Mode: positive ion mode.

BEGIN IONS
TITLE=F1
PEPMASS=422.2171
201.1260 100 C14H17O+
202.1270 15
359.2032 15
257.1131 13
272.1628 13 C17H22NO2+
175.1158 12
212.1401 12
139.0842 11
324.1775 11 C17H26NO5+
141.1045 10
255.1410 9
229.1135 9
112.0885 8
203.1070 8 C13H15O2+
229.0418 8
331.2253 8 C21H31O3+
156.1063 8
257.1371 8 C13H21O5+
129.1045 7
138.0785 7
257.0590 7
136.0806 7
END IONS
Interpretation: Best ion formula, uncertain: C22H32NO7+. Retention 185 s.

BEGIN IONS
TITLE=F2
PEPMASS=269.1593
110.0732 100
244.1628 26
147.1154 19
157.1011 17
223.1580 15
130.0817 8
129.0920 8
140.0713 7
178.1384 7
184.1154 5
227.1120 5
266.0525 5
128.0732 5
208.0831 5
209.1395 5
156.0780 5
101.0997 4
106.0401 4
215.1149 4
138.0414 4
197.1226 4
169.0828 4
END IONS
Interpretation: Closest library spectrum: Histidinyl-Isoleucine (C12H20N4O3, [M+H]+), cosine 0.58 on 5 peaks; too weak to name it. Formula: undetermined. Retention 191 s.

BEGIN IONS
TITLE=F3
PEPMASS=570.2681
148.0068 100 C4H6NO3S+
480.2170 27
534.2465 25
498.2303 25
409.2321 24
516.2381 22
391.2237 20
552.2381 18
535.2416 11
499.2187 10
333.2198 10
355.2056 10
373.2144 8
410.2350 8
532.2021 7
534.1980 7
392.2340 7
568.2224 6
481.2238 6
500.2263 5
553.2629 5
374.2153 5
END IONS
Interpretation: Best ion formula, uncertain: C26H45NNaO9S+. Retention 195 s.

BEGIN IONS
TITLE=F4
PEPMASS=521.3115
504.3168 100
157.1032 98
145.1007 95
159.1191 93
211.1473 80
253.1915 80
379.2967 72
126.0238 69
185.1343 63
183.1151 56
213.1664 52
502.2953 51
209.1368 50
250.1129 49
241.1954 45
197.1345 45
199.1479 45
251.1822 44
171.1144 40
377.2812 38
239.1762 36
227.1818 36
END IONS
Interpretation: Best ion formula, uncertain: C29H45O8+. Some main peaks are unassigned, so the spectrum may be mixed. Retention 271 s.

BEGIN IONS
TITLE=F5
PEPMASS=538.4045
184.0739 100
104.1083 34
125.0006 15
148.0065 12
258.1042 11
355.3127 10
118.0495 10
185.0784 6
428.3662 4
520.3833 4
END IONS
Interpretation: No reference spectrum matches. Formula: undetermined. Small ions: 118.0495 C4H8NO3+, 104.1083 C5H14NO+. Commonly read as 104.1083 (choline), though other structures fit. Retention 400 s.

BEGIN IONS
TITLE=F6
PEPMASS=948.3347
274.0924 100 C11H16NO7+
292.1030 54 C11H18NO8+
204.0883 38 C8H14NO5+
301.1362 30
622.0275 22 C12H20N3O26+
495.1792 16
167.0370 16
275.0991 15 C8H19O10+
186.0794 14
126.0579 10
349.0700 10
256.0801 10
496.1703 10
657.2264 8
425.2632 7
336.0677 7
198.0497 7 C7H8N3O4+
197.0444 6 C9H9O5+
623.0183 6 C17H19O25+
425.2312 6
205.0874 6 C12H13O3+
168.0680 6
END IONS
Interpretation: Best ion formula, uncertain: C36H58N3O26+. Retention 408 s.
Candidates for C36H59N3O27 [M+H-H2O]+, with the chance of each: CC(=O)NC1C(O)CC(OCC2OC(O)C(NC(C)=O)C(OC3OC(CO)C(O)C(OC4(C(=O)O)CC(O)C(NC(C)=O)C(C(O)C(O)CO)O4)C3O)C2O)(C(=O)O)OC1C(O)C(O)CO (0.23); not listed (0.77)

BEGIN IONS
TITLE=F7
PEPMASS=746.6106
301.1387 100
566.5500 32 C36H72NO3+
469.3239 18
302.1446 16
567.5607 12
184.0767 10 C12H10NO+
584.5610 10 C36H74NO4+
310.3050 9
282.2820 9 C18H36NO+
300.2892 7 C18H38NO2+
346.3184 7
585.5554 6 C40H73O2+
328.3048 6
264.2635 5
470.3238 5
292.2963 5
548.5278 5
END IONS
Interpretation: C42H84NO9+; most likely C42H83NO9 as [M+H]+. No structure assigned. Retention 527 s.

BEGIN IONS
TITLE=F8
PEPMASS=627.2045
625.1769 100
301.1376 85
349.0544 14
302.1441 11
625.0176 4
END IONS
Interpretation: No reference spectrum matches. Formula: undetermined. Retention 548 s.

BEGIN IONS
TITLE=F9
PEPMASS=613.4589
245.1148 100
246.1115 19
134.9981 15
613.4540 12 C40H62NaO3+ (precursor)
270.9632 6
247.1001 5
327.2456 5
266.9948 5
369.3545 4 C27H45+
343.1882 4
END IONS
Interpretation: Best ion formula, uncertain: C40H62NaO3+. This ion alone may not settle the call. Retention 641 s.

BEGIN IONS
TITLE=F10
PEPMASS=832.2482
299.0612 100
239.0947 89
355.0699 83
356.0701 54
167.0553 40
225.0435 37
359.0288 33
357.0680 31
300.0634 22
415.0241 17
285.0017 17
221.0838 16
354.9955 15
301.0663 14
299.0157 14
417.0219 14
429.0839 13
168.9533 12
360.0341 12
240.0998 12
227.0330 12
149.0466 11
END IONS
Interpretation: Likely siloxane background ion. Retention 760 s.

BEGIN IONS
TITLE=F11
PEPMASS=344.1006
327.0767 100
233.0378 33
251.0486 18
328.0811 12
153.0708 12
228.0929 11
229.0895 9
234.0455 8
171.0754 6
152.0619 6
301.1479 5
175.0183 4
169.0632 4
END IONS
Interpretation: Likely metal adduct ion. Retention 831 s.

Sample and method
Source given for the study: animalia
Instrument: maXis
Preparation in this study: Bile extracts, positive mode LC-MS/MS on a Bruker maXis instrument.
Material: bile
Method: positive mode LC-MS/MS, maXis
Data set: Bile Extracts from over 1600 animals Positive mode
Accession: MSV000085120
